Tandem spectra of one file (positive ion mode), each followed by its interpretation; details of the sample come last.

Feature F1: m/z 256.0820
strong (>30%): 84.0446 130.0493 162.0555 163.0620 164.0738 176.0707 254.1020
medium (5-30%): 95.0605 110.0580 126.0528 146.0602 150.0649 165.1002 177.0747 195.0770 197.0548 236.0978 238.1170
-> Ion formula probably C11H14NO6+. Another ion of the same compound would help confirm this. tR 31 s.

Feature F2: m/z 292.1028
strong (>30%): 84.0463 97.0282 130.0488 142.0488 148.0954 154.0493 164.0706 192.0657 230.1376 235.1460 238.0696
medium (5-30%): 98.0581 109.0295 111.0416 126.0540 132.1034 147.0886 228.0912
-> Likely formula C11H17NO8 ([M+H]+, ion C11H18NO8+). tR 33 s.

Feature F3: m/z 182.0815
strong (>30%): 91.0551 [C7H7+ benzyl/tropylium] 95.0503 [C6H7O+] 107.0499 [C7H7O+ hydroxybenzyl] 119.0502 [C8H7O+] 123.0435 [C7H7O2+] 136.0739 164.0815
medium (5-30%): 92.0575 94.0661 [C6H8N+] 109.0683 118.0639 [C8H8N+] 120.0507 121.0745 122.0598 [C7H8NO+] 135.0539 137.0702 139.0594 147.0511
-> [M+H]+ of C9H11NO3, probably Tyrosine, NC(Cc1ccc(O)cc1)C(=O)O. Likely class: Carboxylic acids and derivatives. A better scan would help confirm this. Confidence 0.81. tR 39 s.
Ranked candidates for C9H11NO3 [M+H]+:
Tyrosine, NC(Cc1ccc(O)cc1)C(=O)O, p=81%
none of these, p=19%

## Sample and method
Source: Solanum tuberosum
Acquired on: maXis Impact
Treatment: Chips
Material: potato tuber
Strain: All Blue
Method: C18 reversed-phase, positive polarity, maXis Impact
Flesh color: Purple
Study: Potato Metabolites - C18-LC-MS/MS - Positive Polarity
